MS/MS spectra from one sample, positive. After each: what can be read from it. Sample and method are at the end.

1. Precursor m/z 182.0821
136.0387 100 C7H6NO2+ loss of C2H6O
108.0446 41 C6H6NO+ loss of C3H6O2
121.0410 35
111.0442 19 C6H7O2+ loss of C3H5NO
80.0483 12
110.0578 10
97.9682 10
90.9054 8
159.9711 7
131.9778 7
81.0294 6
122.0416 6
154.0520 5
176.9804 5
137.0420 5
82.0639 4
174.9835 4
92.0509 4
77.0355 4
104.0148 4
168.9715 4
120.9501 4
146.0419 3
92.9879 3
What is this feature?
Best ion formula, uncertain: C9H12NO3+. This spectrum alone may not be enough to confirm it. Estimated probability 0.82. Observed at 2.9 min.

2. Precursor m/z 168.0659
136.0397 100 C7H6NO2+ loss of CH4O
108.0446 74 C6H6NO+ loss of C2H4O2
121.0374 28
81.0336 26 C5H5O+ loss of C3H5NO2
111.0444 25 C6H7O2+ loss of C2H3NO
93.0330 12 C6H5O+ loss of C2H5NO2
80.0494 9 C5H6N+ loss of C3H4O3
148.0053 7
90.9098 6
100.9356 5
108.9152 5
98.9558 4
150.0655 4
102.9685 4
119.0307 4
134.9788 4
Identity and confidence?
Tentatively methyl N-(3-hydroxyphenyl)carbamate, COC(=O)Nc1cccc(O)c1 (C8H9NO3, [M+H]+). Class: Benzene and substituted derivatives. Estimated probability 0.63. Observed at 2.9 min.
Ranked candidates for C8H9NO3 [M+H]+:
- methyl N-(3-hydroxyphenyl)carbamate, COC(=O)Nc1cccc(O)c1 0.63
- something else 0.37

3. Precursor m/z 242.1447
186.0823 100 C6H12N5S+ loss of C4H8
242.1440 76 C10H20N5S+ precursor
158.0497 68
200.0969 56 C7H14N5S+ loss of C3H6
116.0278 24 C3H6N3S+
91.0313 9
169.0858 8
138.0785 7 C5H8N5+
85.0516 7
96.0569 6
187.0830 6
71.0605 5 C3H7N2+
74.0044 5
110.0481 4
Annotation?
Tentatively Terbutryn, CCNc1nc(NC(C)(C)C)nc(SC)n1 (C10H19N5S, [M+H]+). Estimated probability 0.69. Observed at 3.0 min.
Ranked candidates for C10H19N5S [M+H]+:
- Terbutryn, CCNc1nc(NC(C)(C)C)nc(SC)n1 0.69
- Prometryn, CSc1nc(NC(C)C)nc(NC(C)C)n1 0.19
- something else 0.12

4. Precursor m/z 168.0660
136.0386 100 C7H6NO2+ loss of CH4O
111.0444 36 C6H7O2+ loss of C2H3NO
108.0443 32 C6H6NO+ loss of C2H4O2
121.0395 31
81.0324 10
80.0497 8 C5H6N+ loss of C3H4O3
90.0342 7 C6H4N+ loss of C2H6O3
137.0465 7
94.0386 5
103.0279 4
95.0534 4
122.0860 4
114.0196 3
99.0274 3
91.0630 3
Which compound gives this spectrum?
The ion is C8H10NO3+. This scan alone may not settle the call. Estimated probability 0.96. Observed at 3.0 min.

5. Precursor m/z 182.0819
136.0395 100 C7H6NO2+ loss of C2H6O
108.0448 61 C6H6NO+ from *Nc1cccc(O)c1
121.0405 46
154.0495 27 C7H8NO3+ loss of C2H4
111.0437 18 C6H7O2+ loss of C3H5NO
110.0598 17 C6H8NO+ from *Nc1cccc(O)c1
81.0326 10
93.0347 8
97.9693 7
93.0573 6
109.0540 5
137.0442 4
81.0575 4
90.9481 4
136.0171 3
Which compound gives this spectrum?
[M+H]+ of C9H11NO3, probably ethyl N-(3-hydroxyphenyl)carbamate, CCOC(=O)Nc1cccc(O)c1. Estimated probability 0.73. Observed at 3.1 min.
Ranked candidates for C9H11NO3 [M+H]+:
- ethyl N-(3-hydroxyphenyl)carbamate, CCOC(=O)Nc1cccc(O)c1 0.73
- something else 0.27

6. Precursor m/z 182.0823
136.0402 100 C7H6NO2+ loss of C2H6O
108.0451 38 C6H6NO+ from *Nc1cccc(O)c1
121.0395 33
111.0386 6
81.0326 6
93.0361 5
110.0602 4 C6H8NO+ from *Nc1cccc(O)c1
137.0411 4
164.0686 3
Annotation?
[M+H]+ of C9H11NO3, probably ethyl N-(3-hydroxyphenyl)carbamate, CCOC(=O)Nc1cccc(O)c1. Class: Benzene and substituted derivatives. Estimated probability 0.72. Observed at 3.1 min.
Ranked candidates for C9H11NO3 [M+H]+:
- ethyl N-(3-hydroxyphenyl)carbamate, CCOC(=O)Nc1cccc(O)c1 0.72
- something else 0.28

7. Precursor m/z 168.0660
136.0400 100 C7H6NO2+ loss of CH4O
108.0444 37 C6H6NO+ loss of C2H4O2
121.0386 34
111.0439 17 C6H7O2+ loss of C2H3NO
80.0496 14 C5H6N+ loss of C3H4O3
81.0329 13 C5H5O+ loss of C3H5NO2
93.0319 9
109.0503 8
122.0399 5
90.0342 4 C6H4N+ loss of C2H6O3
150.0721 3
82.0440 3
Identity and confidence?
Tentatively methyl N-(3-hydroxyphenyl)carbamate, COC(=O)Nc1cccc(O)c1 (C8H9NO3, [M+H]+). Estimated probability 0.64. Observed at 3.2 min.
Ranked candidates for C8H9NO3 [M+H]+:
- methyl N-(3-hydroxyphenyl)carbamate, COC(=O)Nc1cccc(O)c1 0.64
- something else 0.36

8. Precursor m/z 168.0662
136.0395 100 C7H6NO2+ loss of CH4O
108.0438 49 C6H6NO+ loss of C2H4O2
80.0497 19 C5H6N+ loss of C3H4O3
121.0386 17
81.0337 11 C5H5O+ loss of C3H5NO2
109.0514 10
93.0339 10 C6H5O+ loss of C2H5NO2
111.0435 6 C6H7O2+ loss of C2H3NO
Which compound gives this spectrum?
Tentatively methyl N-(3-hydroxyphenyl)carbamate, COC(=O)Nc1cccc(O)c1 (C8H9NO3, [M+H]+). Estimated probability 0.64. Observed at 3.2 min.
Ranked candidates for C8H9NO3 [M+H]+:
- methyl N-(3-hydroxyphenyl)carbamate, COC(=O)Nc1cccc(O)c1 0.64
- something else 0.36

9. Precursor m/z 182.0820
136.0390 100 C7H6NO2+ loss of C2H6O
108.0438 45 C6H6NO+ from *Nc1cccc(O)c1
121.0396 42
154.0512 26 C7H8NO3+ loss of C2H4
110.0604 17 C6H8NO+ from *Nc1cccc(O)c1
93.0343 8 C6H5O+ from *c1cccc(O)c1
111.0433 7
109.0543 5
81.0331 4 C5H5O+
137.0435 4
80.0489 4 C5H6N+
146.0590 4
Which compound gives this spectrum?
[M+H]+ of C9H11NO3, probably ethyl N-(3-hydroxyphenyl)carbamate, CCOC(=O)Nc1cccc(O)c1. Estimated probability 0.73. Observed at 3.3 min.
Ranked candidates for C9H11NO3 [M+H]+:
- ethyl N-(3-hydroxyphenyl)carbamate, CCOC(=O)Nc1cccc(O)c1 0.73
- something else 0.27

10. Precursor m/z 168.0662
136.0394 100 C7H6NO2+ loss of CH4O
108.0442 36 C6H6NO+ loss of C2H4O2
121.0391 31
81.0332 16 C5H5O+ loss of C3H5NO2
111.0448 15 C6H7O2+ loss of C2H3NO
80.0487 12 C5H6N+ loss of C3H4O3
90.0331 5 C6H4N+ loss of C2H6O3
109.0509 5
93.0335 4
Identity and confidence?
Tentatively methyl N-(3-hydroxyphenyl)carbamate, COC(=O)Nc1cccc(O)c1 (C8H9NO3, [M+H]+). Class: Benzene and substituted derivatives. Estimated probability 0.65. Observed at 3.4 min.
Ranked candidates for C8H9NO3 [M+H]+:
- methyl N-(3-hydroxyphenyl)carbamate, COC(=O)Nc1cccc(O)c1 0.65
- something else 0.35

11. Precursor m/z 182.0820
136.0394 100 C7H6NO2+ loss of C2H6O
121.0398 37
108.0444 36 C6H6NO+ from *Nc1cccc(O)c1
154.0507 13 C7H8NO3+ loss of C2H4
111.0443 12 C6H7O2+ loss of C3H5NO
80.0502 11 C5H6N+
110.0610 9 C6H8NO+ from *Nc1cccc(O)c1
81.0327 8
93.0345 6 C6H5O+ from *c1cccc(O)c1
109.0499 5
What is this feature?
[M+H]+ of C9H11NO3, probably ethyl N-(3-hydroxyphenyl)carbamate, CCOC(=O)Nc1cccc(O)c1. Estimated probability 0.73. Observed at 3.4 min.
Ranked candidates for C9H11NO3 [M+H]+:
- ethyl N-(3-hydroxyphenyl)carbamate, CCOC(=O)Nc1cccc(O)c1 0.73
- something else 0.27

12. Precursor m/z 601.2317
136.0394 100 C7H6NO2+ from *OC(=O)Nc1ccccc1
154.0505 27 C7H8NO3+
168.0658 21 C8H10NO3+
182.0819 20 C9H12NO3+ from *Oc1cccc(NC(=O)OCC)c1
137.0411 4
323.1016 4 C18H15N2O4+
183.0836 3
108.0433 3
Identity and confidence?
[2M+H]+ of C16H16N2O4, probably Desmedipham, CCOC(=O)Nc1cccc(OC(=O)Nc2ccccc2)c1. This ion alone may not settle the call. Estimated probability 0.82. Observed at 3.4 min.

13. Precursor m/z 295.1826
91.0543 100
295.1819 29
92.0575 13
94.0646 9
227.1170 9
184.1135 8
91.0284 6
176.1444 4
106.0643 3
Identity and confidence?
Candidate ion formulas, none certain: C19H23N2O+ (score 0.88, explains 49%). The first would be C19H22N2O as [M+H]+. If C19H23N2O+: peaks explained: 184.1135 C13H14N+, 176.1444 C12H18N+, 94.0646 C6H8N+, 91.0543 C7H7+, 91.0284 C5H3N2+. Observed at 3.7 min.

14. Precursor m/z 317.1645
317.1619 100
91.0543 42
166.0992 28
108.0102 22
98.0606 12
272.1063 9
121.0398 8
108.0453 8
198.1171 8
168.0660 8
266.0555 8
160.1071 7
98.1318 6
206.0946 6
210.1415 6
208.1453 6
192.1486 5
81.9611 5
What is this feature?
Precursor loses C2H7N to 272.1063. Fragments with one fitting formula: 108.0453 C6H6NO+, 98.0606 C5H8NO+, 91.0543 C7H7+. Commonly read as 91.0543 (benzyl or tropylium), though other structures fit. Observed at 3.9 min.

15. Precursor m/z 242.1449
186.0809 100 C6H12N5S+ loss of C4H8
242.1447 87 C10H20N5S+ precursor
158.0478 78
200.0967 62 C7H14N5S+ loss of C3H6
116.0277 26 C3H6N3S+
144.0599 14 C5H10N3S+ loss of C5H10N2
71.0604 10 C3H7N2+
186.0538 10
96.0578 8
85.0471 7
138.0787 6 C5H8N5+
110.0459 5
125.0138 4
193.0426 3
90.9967 3
Identity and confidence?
Tentatively Terbutryn, CCNc1nc(NC(C)(C)C)nc(SC)n1 (C10H19N5S, [M+H]+). Class: Triazines. Estimated probability 0.68. Observed at 4.1 min.
Ranked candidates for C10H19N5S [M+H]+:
- Terbutryn, CCNc1nc(NC(C)(C)C)nc(SC)n1 0.68
- Prometryn, CSc1nc(NC(C)C)nc(NC(C)C)n1 0.19
- something else 0.13

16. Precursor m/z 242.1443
186.0817 100 C6H12N5S+ loss of C4H8
158.0492 69
242.1436 69 C10H20N5S+ precursor
200.0970 43 C7H14N5S+ loss of C3H6
116.0281 20 C3H6N3S+
85.0507 16
91.0327 6 C2H7N2S+
74.0053 5 C2H4NS+
138.0780 5 C5H8N5+
92.0370 4
110.0455 4
96.0510 4
Best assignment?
Tentatively Terbutryn, CCNc1nc(NC(C)(C)C)nc(SC)n1 (C10H19N5S, [M+H]+). Estimated probability 0.68. Observed at 4.3 min.
Ranked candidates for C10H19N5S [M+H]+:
- Terbutryn, CCNc1nc(NC(C)(C)C)nc(SC)n1 0.68
- Prometryn, CSc1nc(NC(C)C)nc(NC(C)C)n1 0.19
- something else 0.13

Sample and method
Mass spectrometer: maXis
Sample metadata: run type: standard; material: pesticide standard mix 9; method: LC-MS/MS, qTOF maXis II HD
Data set: Pesticide standards on the qTOF Maxis II HD in positive and negative ionisation mode. Collected for the EU project 3D-Plant2Cells
